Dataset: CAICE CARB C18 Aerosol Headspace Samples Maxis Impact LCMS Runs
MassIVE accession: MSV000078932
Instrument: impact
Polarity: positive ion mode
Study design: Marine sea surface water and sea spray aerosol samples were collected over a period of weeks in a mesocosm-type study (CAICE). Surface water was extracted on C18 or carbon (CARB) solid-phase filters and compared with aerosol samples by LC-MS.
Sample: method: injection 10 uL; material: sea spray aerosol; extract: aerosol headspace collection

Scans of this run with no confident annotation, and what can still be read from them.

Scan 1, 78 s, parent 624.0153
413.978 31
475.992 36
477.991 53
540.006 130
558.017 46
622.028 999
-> Likely inorganic or metal-containing ion. A better scan would help confirm this. Confidence 0.74.

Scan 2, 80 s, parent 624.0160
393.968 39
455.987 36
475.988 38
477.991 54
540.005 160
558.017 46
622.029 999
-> Likely inorganic or metal-containing ion. A better scan would help confirm this. Confidence 0.73.

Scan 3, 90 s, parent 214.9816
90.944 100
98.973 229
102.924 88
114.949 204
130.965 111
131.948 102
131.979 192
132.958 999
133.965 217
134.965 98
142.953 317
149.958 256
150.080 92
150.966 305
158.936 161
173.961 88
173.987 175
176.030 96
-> Likely inorganic or metal-containing ion. Confidence 0.80.

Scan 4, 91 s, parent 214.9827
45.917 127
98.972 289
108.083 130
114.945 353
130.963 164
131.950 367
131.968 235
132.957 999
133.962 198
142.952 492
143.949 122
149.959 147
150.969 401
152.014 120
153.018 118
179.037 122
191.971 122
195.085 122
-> Likely inorganic or metal-containing ion. A better scan would help confirm this. Confidence 0.78.

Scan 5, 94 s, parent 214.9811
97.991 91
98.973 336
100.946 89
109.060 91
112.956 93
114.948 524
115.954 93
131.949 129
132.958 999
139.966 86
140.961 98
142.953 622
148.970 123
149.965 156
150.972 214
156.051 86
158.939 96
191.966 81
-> Likely inorganic or metal-containing ion. Confidence 0.80.

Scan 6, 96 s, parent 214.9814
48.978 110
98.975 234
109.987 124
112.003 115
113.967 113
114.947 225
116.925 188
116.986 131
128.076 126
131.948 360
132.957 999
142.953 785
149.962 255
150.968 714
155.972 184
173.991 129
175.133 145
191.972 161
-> Likely inorganic or metal-containing ion. A better scan would help confirm this. Confidence 0.78.

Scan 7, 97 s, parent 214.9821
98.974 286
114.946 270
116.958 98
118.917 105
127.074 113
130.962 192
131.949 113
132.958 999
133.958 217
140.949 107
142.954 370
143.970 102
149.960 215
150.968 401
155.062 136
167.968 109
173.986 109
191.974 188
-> Likely inorganic or metal-containing ion. A better scan would help confirm this. Confidence 0.78.

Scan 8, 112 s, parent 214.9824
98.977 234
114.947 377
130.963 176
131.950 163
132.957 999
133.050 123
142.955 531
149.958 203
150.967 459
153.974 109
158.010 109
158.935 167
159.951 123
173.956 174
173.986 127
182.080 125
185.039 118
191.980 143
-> Likely inorganic or metal-containing ion. A better scan would help confirm this. Confidence 0.78.

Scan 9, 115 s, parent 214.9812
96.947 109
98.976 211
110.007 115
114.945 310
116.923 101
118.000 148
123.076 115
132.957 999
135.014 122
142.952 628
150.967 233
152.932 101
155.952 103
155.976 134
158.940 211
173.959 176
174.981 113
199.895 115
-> Likely inorganic or metal-containing ion. Confidence 0.80.

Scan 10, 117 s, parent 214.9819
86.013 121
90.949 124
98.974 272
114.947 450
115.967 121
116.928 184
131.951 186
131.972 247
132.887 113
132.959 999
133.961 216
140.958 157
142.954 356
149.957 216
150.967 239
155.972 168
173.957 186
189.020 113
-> Likely inorganic or metal-containing ion. Confidence 0.80.

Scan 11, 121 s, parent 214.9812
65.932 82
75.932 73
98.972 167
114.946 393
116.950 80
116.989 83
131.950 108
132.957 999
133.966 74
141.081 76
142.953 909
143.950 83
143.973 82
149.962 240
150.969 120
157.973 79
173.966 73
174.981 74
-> Likely inorganic or metal-containing ion. Confidence 0.80.

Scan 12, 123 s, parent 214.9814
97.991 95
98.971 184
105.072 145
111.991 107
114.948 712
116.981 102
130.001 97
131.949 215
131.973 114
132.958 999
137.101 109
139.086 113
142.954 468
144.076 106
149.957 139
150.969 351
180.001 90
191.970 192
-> Likely inorganic or metal-containing ion. A better scan would help confirm this. Confidence 0.78.

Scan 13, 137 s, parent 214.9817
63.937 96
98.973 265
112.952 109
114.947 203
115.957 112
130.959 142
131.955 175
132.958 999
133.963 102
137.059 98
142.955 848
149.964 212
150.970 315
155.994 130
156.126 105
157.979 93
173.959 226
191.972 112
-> Likely inorganic or metal-containing ion. Confidence 0.80.

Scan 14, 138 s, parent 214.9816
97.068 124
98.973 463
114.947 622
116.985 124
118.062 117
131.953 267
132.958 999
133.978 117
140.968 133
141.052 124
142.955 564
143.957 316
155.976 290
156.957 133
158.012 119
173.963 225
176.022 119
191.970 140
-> Likely inorganic or metal-containing ion. A better scan would help confirm this. Confidence 0.78.

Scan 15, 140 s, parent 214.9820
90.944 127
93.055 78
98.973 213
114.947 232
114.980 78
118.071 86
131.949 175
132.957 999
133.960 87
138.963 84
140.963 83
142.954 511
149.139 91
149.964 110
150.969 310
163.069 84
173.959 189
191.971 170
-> Likely inorganic or metal-containing ion. Confidence 0.80.

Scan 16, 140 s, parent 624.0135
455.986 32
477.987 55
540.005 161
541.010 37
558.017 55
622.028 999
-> Likely inorganic or metal-containing ion. A better scan would help confirm this. Confidence 0.60.

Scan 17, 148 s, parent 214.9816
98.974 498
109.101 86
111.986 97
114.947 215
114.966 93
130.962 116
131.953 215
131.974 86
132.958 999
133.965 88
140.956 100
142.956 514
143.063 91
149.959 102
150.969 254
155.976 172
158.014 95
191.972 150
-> Likely inorganic or metal-containing ion. Confidence 0.80.

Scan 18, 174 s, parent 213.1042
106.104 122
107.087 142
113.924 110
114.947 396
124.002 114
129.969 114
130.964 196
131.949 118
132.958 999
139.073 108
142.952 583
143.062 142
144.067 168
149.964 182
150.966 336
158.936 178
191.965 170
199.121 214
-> Formula: undetermined. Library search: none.

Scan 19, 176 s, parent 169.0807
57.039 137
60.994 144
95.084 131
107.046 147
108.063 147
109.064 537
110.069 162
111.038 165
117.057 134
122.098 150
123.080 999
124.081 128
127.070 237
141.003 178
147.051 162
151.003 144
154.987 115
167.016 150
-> Precursor loses C2H2O to 127.070. Formula: undetermined. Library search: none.

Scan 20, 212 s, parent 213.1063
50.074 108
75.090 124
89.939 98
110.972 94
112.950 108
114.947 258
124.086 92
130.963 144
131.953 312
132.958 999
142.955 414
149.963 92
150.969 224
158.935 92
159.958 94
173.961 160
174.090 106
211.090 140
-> Formula: undetermined. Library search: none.

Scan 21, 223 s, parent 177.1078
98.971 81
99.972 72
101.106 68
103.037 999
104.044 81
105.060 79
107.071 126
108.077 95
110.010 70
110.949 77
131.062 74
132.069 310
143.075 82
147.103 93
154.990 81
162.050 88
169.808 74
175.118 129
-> Formula: undetermined. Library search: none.

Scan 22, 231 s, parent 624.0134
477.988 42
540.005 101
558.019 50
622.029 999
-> Likely inorganic or metal-containing ion. A better scan would help confirm this. Confidence 0.70.

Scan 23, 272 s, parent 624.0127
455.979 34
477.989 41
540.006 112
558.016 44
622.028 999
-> Likely inorganic or metal-containing ion. Confidence 0.80.

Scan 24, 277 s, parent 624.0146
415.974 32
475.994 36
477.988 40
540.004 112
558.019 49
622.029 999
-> Likely inorganic or metal-containing ion. A better scan would help confirm this. Confidence 0.76.

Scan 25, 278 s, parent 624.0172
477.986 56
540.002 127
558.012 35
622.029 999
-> Likely inorganic or metal-containing ion. A better scan would help confirm this. Confidence 0.77.
